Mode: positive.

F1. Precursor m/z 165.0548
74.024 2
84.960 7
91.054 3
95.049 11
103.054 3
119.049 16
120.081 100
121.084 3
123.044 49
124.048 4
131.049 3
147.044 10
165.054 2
Mass differences fit C2H2O to 123.044, CH2O2 to 119.049. RT = 0.5 min

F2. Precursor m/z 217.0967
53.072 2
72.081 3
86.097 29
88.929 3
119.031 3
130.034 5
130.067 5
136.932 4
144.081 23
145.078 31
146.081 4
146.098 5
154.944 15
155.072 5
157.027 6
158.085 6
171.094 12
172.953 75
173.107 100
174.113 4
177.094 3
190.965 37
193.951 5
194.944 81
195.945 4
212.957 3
The ion is C12H13N2O2+. Some main peaks are unassigned, so the spectrum may be mixed. RT = 1.3 min

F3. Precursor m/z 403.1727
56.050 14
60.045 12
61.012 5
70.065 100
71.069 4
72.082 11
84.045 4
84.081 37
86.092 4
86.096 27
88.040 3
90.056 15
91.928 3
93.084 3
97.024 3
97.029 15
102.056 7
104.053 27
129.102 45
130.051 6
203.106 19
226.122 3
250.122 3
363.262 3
Ranked ion formulas (unconfirmed): C18H31N2O4S2+ 0.21. Low-mass fragments fit 102.056 C4H8NO2+, 97.029 C5H5O2+, 90.056 C3H8NO2+, 86.096 C5H12N+, 84.081 C5H10N+, 72.082 C4H10N+, 70.065 C4H8N+, 60.045 C2H6NO+, 56.050 C3H6N+. RT = 1.6 min

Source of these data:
Species: Mus musculus
MS platform: Q-Exactive
Preparation in this study: Small molecules extracted from frozen mesenteric lymph nodes; analysed on a Q-Exactive mass spectrometer.
Genotype: LDLR knockout
Latitude and longitude as deposited: 32.84 N, 117.26 W
Time: 6 weeks
Medium: high-fat diet
Treatment: IHH exposure in chamber
Material: mesenteric lymph node
Project: Mouse Mesenteric Lymph Node Metabolites
Accession: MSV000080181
